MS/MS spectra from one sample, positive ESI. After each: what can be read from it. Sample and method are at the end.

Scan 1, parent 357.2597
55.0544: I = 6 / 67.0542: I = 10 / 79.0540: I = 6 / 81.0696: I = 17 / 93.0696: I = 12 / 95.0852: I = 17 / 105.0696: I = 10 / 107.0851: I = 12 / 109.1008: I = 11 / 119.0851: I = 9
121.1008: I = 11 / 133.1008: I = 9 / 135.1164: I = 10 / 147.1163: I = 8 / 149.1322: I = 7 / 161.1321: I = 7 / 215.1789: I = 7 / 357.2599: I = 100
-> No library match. Candidate ion formulas, none certain: C24H37S+ 0.50. Small ions: 161.1321 C12H17+, 149.1322 C11H17+, 147.1163 C11H15+, 135.1164 C10H15+, 133.1008 C10H13+, 121.1008 C9H13+, 119.0851 C9H11+, 109.1008 C8H13+, 107.0851 C8H11+, 105.0696 C8H9+, 95.0852 C7H11+, 93.0696 C7H9+, 81.0696 C6H9+, 79.0540 C6H7+, 67.0542 C5H7+, 55.0544 C4H7+. RT 3.0 min.

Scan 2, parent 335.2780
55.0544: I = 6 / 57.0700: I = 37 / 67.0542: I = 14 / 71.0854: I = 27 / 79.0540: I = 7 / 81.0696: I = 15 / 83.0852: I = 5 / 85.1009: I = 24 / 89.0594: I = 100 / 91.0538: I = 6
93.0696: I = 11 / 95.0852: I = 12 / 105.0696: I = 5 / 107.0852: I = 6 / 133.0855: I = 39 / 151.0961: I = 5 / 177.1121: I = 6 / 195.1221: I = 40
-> [M+H]+ of C18H38O5; a weak lead is 2-[2-[2-(2-decoxyethoxy)ethoxy]ethoxy]ethanol, CCCCCCCCCCOCCOCCOCCOCCO or something close to it. RT 3.0 min.
Peak formulas, by exact mass: 55.0544 C4H7+; 57.0700 C4H9+; 67.0542 C5H7+; 71.0854 C5H11+; 79.0540 C6H7+; 81.0696 C6H9+; 83.0852 C6H11+; 85.1009 C6H13+; 91.0538 C7H7+; 93.0696 C7H9+; 95.0852 C7H11+; 105.0696 C8H9+; 107.0852 C8H11+; 151.0961 C6H15O4+ (loss of C12H24O); 195.1221 C8H19O5+ (loss of C10H20)
Ranked candidates for C18H38O5 [M+H]+: 2-[2-[2-(2-decoxyethoxy)ethoxy]ethoxy]ethanol, CCCCCCCCCCOCCOCCOCCOCCO, p=66%; other, p=34%

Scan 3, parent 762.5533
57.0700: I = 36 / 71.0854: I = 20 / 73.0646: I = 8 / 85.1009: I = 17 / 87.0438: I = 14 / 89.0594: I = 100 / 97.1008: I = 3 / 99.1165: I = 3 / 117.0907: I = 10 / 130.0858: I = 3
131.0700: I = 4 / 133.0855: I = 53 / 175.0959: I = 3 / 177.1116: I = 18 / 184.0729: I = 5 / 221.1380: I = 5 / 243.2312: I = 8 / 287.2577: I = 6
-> Likely formula C37H76O14 ([M+NH4]+, ion C37H80NO14+). RT 3.0 min.
Peak formulas, by exact mass: 57.0700 C4H9+; 71.0854 C5H11+; 73.0646 C4H9O+; 85.1009 C6H13+; 87.0438 C4H7O2+; 89.0594 C4H9O2+; 117.0907 C6H13O2+; 133.0855 C6H13O3+; 177.1116 C8H17O4+; 221.1380 C10H21O5+; 243.2312 C15H31O2+; 287.2577 C17H35O3+
Ranked candidates for C37H76O14 [M+NH4]+: CCCCCCCCCCCOCCOCCOCCOCCOCCOCCOCCOCCOCCOCCOCCOCCOCCO, p=46%; other, p=54%

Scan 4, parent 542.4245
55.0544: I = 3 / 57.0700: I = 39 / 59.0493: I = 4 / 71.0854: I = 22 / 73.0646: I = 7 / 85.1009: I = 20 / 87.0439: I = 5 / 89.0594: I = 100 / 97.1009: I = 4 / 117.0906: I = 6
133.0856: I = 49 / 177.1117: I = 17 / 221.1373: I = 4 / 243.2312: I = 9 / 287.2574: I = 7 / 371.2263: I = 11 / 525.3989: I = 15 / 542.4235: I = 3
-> [M+NH4]+ of C27H56O9; a weak lead is CCCCCCCCCCCOCCOCCOCCOCCOCCOCCOCCOCCO or something close to it. Likely class: Organooxygen compounds. RT 3.0 min.
Peak formulas, by exact mass: 57.0700 C4H9+; 71.0854 C5H11+; 73.0646 C4H9O+; 85.1009 C6H13+; 87.0439 C4H7O2+; 89.0594 C4H9O2+; 117.0906 C6H13O2+; 133.0856 C6H13O3+; 177.1117 C8H17O4+; 243.2312 C15H31O2+; 287.2574 C17H35O3+; 371.2263 C16H35O9+ (loss of C11H25N); 525.3989 C27H57O9+ (loss of NH3); 542.4235 C27H60NO9+ precursor
Ranked candidates for C27H56O9 [M+NH4]+: CCCCCCCCCCCOCCOCCOCCOCCOCCOCCOCCOCCO, p=60%; other, p=40%

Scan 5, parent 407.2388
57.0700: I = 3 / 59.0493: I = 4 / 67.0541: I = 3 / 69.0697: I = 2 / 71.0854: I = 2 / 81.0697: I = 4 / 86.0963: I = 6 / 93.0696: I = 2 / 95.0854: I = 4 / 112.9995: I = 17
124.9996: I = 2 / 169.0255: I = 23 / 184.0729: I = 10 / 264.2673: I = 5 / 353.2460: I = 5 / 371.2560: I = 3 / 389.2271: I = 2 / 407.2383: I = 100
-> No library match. No confident formula. Small ions: 95.0854 C7H11+, 93.0696 C7H9+, 86.0963 C5H12N+, 81.0697 C6H9+, 71.0854 C5H11+, 69.0697 C5H9+, 67.0541 C5H7+, 59.0493 C3H7O+, 57.0700 C4H9+. RT 3.1 min.

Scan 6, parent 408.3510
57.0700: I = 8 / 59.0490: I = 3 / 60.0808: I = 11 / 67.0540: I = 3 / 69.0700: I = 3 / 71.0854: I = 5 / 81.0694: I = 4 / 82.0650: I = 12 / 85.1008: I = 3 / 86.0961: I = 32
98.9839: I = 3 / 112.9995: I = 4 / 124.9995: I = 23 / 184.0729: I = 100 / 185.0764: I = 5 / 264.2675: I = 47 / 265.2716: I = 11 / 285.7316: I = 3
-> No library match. No confident formula. Small ions: 86.0961 C5H12N+, 82.0650 C5H8N+, 60.0808 C3H10N+, 57.0700 C4H9+. RT 3.9 min.

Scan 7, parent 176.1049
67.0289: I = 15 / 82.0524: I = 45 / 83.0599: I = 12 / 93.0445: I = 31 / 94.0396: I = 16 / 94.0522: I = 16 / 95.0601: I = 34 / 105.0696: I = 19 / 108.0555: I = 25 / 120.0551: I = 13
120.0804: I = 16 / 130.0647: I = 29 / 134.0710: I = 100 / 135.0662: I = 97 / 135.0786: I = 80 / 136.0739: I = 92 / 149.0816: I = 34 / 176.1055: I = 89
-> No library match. No confident formula. Small ions: 149.0816 C7H9N4+, 135.0662 C6H7N4+, 134.0710 C7H8N3+, 130.0647 C9H8N+, 120.0804 C8H10N+, 120.0551 C6H6N3+, 108.0555 C5H6N3+, 105.0696 C8H9+. Commonly read as 130.0647 (indole methylene), 120.0804 (phenylalanine immonium), though other structures fit. RT 4.0 min.

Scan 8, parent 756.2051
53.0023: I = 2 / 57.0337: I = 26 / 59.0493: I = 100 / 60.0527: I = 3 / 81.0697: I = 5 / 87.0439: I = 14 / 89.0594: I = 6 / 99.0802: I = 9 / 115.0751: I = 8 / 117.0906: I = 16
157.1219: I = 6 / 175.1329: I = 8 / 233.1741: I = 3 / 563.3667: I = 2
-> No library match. Candidate ion formulas, none certain: C43H34NO12+ 0.28. Small ions: 157.1219 C9H17O2+, 117.0906 C6H13O2+, 115.0751 C6H11O2+, 99.0802 C6H11O+, 89.0594 C4H9O2+, 87.0439 C4H7O2+, 81.0697 C6H9+, 59.0493 C3H7O+, 57.0337 C3H5O+. RT 4.2 min.

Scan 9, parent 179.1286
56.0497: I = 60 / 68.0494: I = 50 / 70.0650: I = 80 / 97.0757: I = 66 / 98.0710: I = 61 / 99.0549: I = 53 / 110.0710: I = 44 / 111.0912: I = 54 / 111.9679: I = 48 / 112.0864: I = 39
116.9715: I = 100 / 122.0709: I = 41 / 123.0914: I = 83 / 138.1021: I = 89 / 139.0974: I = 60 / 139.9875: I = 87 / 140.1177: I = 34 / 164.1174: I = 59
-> The ion is C9H15N4+. A better scan would help confirm this. RT 4.2 min.
Peak formulas, by exact mass: 56.0497 C3H6N+ (loss of C6H9N3); 68.0494 C4H6N+ (loss of C5H9N3); 70.0650 C4H8N+ (loss of C5H7N3); 97.0757 C5H9N2+ (loss of C4H6N2); 98.0710 C4H8N3+ (loss of C5H7N); 110.0710 C5H8N3+ (loss of C4H7N); 111.0912 C6H11N2+ (loss of C3H4N2); 112.0864 C5H10N3+ (loss of C4H5N); 122.0709 C6H8N3+ (loss of C3H7N); 123.0914 C7H11N2+ (loss of C2H4N2); 138.1021 C7H12N3+ (loss of C2H3N); 139.0974 C6H11N4+ (loss of C3H4); 140.1177 C7H14N3+ (loss of C2HN)

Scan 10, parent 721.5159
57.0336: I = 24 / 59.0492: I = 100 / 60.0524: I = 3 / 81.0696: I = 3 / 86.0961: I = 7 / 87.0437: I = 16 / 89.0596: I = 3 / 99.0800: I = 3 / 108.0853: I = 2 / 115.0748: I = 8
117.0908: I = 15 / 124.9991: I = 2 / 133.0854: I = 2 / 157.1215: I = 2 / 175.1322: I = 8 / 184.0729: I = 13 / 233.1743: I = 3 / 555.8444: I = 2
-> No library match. Candidate ion formulas, none certain: C49H69O4+ 0.52. Top candidate: [M+H]+ of C49H68O4. Assuming C49H69O4+: assigned ions: 175.1322 C9H19O3+, 117.0908 C6H13O2+, 115.0748 C6H11O2+, 87.0437 C4H7O2+, 59.0492 C3H7O+, 57.0336 C3H5O+. RT 4.2 min.

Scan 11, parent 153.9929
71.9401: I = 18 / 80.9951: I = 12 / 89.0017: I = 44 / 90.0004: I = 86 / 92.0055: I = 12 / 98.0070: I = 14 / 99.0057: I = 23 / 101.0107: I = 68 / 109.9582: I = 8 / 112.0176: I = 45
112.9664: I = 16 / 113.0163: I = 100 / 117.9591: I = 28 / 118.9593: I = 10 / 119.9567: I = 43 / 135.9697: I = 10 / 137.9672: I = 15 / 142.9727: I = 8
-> Reads as iron adduct ion (FeC3H6N4+). A better scan would help confirm this. RT 5.7 min.

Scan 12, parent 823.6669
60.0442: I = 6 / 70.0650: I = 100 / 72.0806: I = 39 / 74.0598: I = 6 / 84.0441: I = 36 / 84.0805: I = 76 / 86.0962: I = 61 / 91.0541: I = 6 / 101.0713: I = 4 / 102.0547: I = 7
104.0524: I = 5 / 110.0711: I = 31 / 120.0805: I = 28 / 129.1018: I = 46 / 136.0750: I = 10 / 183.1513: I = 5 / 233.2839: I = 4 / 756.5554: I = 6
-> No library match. No confident formula. Small ions: 136.0750 C8H10NO+, 129.1018 C6H13N2O+, 120.0805 C8H10N+, 110.0711 C5H8N3+, 102.0547 C4H8NO2+, 91.0541 C7H7+, 86.0962 C5H12N+, 84.0805 C5H10N+, 84.0441 C4H6NO+, 74.0598 C3H8NO+, 72.0806 C4H10N+, 70.0650 C4H8N+, 60.0442 C2H6NO+. Commonly read as 120.0805 (phenylalanine immonium), 110.0711 (histidine immonium), 86.0962 (leucine or isoleucine immonium), though other structures fit. RT 5.7 min.

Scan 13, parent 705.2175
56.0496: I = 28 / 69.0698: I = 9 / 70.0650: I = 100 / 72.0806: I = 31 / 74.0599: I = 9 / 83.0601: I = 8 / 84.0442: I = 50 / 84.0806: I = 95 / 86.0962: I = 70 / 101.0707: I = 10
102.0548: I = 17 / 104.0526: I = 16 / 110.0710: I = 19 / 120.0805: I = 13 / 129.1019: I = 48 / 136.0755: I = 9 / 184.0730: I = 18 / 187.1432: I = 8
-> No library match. No confident formula. Small ions: 136.0755 C8H10NO+, 129.1019 C6H13N2O+, 120.0805 C8H10N+, 110.0710 C5H8N3+, 102.0548 C4H8NO2+, 101.0707 C4H9N2O+, 86.0962 C5H12N+, 84.0806 C5H10N+, 84.0442 C4H6NO+, 83.0601 C4H7N2+, 74.0599 C3H8NO+, 72.0806 C4H10N+, 70.0650 C4H8N+, 69.0698 C5H9+, 56.0496 C3H6N+. Commonly read as 110.0710 (histidine immonium), 84.0806 (lysine or pipecolate immonium), 84.0442 (glutamate or glutamine fragment), though other structures fit. RT 5.7 min.

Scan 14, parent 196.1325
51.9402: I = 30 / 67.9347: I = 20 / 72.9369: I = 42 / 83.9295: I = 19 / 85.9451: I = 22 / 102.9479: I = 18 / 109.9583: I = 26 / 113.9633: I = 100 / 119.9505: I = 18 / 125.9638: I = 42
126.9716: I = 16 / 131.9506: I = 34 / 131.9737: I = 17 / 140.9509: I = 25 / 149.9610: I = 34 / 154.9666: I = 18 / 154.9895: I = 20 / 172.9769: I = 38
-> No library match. No confident formula. RT 5.8 min.

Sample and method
Organism: Mus musculus
MS platform: Q Exactive
Run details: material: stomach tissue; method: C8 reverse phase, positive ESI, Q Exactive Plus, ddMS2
Dataset: Mice GIMap Stomach Positive
